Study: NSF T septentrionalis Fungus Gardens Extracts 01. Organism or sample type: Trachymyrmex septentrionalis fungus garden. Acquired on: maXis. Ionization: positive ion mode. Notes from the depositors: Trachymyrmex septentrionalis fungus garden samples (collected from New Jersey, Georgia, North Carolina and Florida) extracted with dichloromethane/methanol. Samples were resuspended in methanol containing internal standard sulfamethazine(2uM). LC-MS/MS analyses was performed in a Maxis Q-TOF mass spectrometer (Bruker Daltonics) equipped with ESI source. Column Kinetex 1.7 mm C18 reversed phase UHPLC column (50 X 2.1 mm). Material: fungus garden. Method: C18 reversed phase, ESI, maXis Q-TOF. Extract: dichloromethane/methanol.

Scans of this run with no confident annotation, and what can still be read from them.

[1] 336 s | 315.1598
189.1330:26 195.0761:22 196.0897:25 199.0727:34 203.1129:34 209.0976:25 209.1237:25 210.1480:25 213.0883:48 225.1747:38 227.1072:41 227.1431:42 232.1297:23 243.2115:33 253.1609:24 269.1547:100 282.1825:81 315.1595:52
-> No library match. Formula: undetermined. Precursor loses CH2O2 to 269.1547.

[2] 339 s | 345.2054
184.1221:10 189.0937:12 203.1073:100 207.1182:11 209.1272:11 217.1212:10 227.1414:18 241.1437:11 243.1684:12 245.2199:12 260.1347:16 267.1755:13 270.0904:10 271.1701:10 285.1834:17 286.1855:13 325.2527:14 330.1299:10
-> The ion is C21H29O4+.

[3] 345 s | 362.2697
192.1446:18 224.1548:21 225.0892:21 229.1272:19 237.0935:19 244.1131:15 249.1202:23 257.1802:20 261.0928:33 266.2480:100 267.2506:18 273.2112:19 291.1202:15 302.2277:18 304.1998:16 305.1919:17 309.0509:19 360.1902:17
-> The ion is C22H36NO3+. May be an in-source fragment. Some main peaks are unassigned, so the spectrum may be mixed.

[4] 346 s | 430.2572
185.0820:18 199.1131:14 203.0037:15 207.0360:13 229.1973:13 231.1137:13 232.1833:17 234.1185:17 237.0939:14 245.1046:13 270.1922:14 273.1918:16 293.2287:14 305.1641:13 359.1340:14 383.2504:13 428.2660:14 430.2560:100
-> The ion is C23H37NNaO5+. This ion alone may not settle the call.

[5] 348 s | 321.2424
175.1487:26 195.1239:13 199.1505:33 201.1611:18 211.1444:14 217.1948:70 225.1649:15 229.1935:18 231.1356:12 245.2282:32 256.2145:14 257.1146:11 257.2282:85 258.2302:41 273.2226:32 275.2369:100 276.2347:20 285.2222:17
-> The ion is C20H33O3+.

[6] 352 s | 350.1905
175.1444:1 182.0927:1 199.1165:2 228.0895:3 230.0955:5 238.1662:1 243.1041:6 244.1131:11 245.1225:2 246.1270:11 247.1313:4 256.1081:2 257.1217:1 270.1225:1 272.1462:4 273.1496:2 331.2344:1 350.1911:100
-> Tentative composition C26H24N+.

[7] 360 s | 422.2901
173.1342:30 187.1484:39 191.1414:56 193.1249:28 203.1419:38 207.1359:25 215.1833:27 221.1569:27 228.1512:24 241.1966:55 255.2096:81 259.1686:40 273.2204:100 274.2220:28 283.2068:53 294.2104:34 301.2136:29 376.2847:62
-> The ion is C24H40NO5+.

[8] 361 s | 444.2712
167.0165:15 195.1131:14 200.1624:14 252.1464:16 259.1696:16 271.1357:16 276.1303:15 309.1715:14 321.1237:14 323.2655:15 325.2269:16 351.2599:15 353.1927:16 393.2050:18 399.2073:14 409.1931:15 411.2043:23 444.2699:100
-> The ion is C24H39NNaO5+. This ion alone may not settle the call. Some main peaks are unassigned, so the spectrum may be mixed.

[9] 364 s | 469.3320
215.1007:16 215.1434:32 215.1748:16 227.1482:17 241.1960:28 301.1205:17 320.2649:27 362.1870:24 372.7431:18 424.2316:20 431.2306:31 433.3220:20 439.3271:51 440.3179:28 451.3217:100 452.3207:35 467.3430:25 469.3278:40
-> Tentative composition C30H45O4+. Some main peaks are unassigned, so the spectrum may be mixed.

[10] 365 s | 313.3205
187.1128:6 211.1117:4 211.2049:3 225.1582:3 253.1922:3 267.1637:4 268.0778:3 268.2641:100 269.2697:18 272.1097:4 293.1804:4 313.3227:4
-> The ion is C19H41N2O+. This scan alone may not settle the call.
Peaks: 268.2641 C17H34NO+ (C2H7N lost); 313.3227 C19H41N2O+ precursor

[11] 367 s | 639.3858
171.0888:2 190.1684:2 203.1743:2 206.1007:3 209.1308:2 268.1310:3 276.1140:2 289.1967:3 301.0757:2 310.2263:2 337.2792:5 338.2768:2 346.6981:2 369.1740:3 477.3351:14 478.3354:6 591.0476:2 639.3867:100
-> Tentative composition C36H56NaO8+. This scan alone may not settle the call.

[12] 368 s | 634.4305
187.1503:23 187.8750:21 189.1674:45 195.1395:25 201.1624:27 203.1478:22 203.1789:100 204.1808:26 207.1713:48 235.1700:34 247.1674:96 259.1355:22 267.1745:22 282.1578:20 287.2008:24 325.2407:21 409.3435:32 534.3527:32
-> The ion is C36H60NO8+. This scan alone may not settle the call.

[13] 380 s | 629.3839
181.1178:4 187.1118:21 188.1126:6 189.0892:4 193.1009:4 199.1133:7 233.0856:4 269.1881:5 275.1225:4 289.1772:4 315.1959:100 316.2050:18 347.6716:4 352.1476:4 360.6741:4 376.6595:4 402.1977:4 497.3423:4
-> Tentative composition C40H53O6+. This ion alone may not settle the call.
Peaks: 187.1118 C13H15O+; 193.1009 C15H13+; 315.1959 C20H27O3+

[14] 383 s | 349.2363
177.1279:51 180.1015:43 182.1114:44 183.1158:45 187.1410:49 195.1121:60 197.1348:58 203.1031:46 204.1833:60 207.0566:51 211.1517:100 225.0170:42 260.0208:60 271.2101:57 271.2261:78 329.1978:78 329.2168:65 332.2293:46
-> Tentative composition C21H33O4+. Some main peaks are unassigned, so the spectrum may be mixed.

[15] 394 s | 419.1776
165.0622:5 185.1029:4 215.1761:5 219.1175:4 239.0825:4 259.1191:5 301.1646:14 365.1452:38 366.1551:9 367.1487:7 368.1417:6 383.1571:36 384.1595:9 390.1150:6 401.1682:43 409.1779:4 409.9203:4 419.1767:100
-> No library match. Formula candidates: C19H28N2NaO7+ (score 0.59, explains 73%). The first would be C19H28N2O7 as [M+Na]+. Under C19H28N2NaO7+: fragment formulas: 401.1682 C19H26N2NaO6+, 366.1551 C18H24NO7+, 301.1646 C15H25O6+, 219.1175 C17H15+. Precursor loses H2O to 401.1682, 2 H2O to 383.1571, 3 H2O to 365.1452.
